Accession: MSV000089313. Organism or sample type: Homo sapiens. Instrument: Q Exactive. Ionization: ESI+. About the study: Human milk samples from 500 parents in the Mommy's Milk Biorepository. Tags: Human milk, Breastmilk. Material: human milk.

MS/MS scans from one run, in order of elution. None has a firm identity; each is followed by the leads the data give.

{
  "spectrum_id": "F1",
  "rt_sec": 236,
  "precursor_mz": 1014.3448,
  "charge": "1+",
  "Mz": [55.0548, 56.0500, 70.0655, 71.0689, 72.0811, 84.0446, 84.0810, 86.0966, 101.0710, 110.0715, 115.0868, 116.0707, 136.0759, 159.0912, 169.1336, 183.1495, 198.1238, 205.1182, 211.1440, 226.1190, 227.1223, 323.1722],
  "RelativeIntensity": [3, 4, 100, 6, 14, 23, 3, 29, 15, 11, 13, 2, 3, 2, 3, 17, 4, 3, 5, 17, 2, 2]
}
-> Low-mass fragments fit 115.0868 C5H11N2O+, 110.0715 C5H8N3+, 101.0710 C4H9N2O+, 86.0966 C5H12N+, 84.0446 C4H6NO+, 72.0811 C4H10N+, 70.0655 C4H8N+.

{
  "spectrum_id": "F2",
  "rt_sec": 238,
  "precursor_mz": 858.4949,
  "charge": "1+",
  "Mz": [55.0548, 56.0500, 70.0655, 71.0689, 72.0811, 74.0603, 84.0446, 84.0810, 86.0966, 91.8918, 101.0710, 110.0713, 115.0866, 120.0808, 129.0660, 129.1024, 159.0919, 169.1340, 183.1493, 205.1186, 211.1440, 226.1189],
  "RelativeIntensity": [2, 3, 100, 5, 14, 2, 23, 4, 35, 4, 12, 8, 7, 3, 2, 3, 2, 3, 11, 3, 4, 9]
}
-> Low-mass fragments fit 115.0866 C5H11N2O+, 110.0713 C5H8N3+, 101.0710 C4H9N2O+, 86.0966 C5H12N+, 84.0446 C4H6NO+, 72.0811 C4H10N+, 70.0655 C4H8N+.

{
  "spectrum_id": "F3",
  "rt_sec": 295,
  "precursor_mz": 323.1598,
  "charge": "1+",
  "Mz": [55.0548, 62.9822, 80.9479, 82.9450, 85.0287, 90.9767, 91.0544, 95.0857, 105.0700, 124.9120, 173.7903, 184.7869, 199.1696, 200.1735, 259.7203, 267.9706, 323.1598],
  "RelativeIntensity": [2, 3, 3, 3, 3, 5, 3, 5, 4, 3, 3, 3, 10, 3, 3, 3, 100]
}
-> Low-mass fragments fit 105.0700 C8H9+, 95.0857 C7H11+, 91.0544 C7H7+, 85.0287 C4H5O2+.

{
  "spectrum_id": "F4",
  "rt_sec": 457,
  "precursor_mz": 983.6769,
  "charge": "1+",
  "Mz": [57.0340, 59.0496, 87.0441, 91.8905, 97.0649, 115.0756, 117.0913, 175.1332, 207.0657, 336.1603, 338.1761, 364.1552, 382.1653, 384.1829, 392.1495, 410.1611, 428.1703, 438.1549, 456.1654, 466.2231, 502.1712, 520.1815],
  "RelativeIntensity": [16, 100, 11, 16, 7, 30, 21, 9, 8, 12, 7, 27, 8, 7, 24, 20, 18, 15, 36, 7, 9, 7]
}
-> Low-mass fragments fit 117.0913 C6H13O2+, 115.0756 C6H11O2+, 97.0649 C6H9O+, 87.0441 C4H7O2+, 59.0496 C3H7O+, 57.0340 C3H5O+.
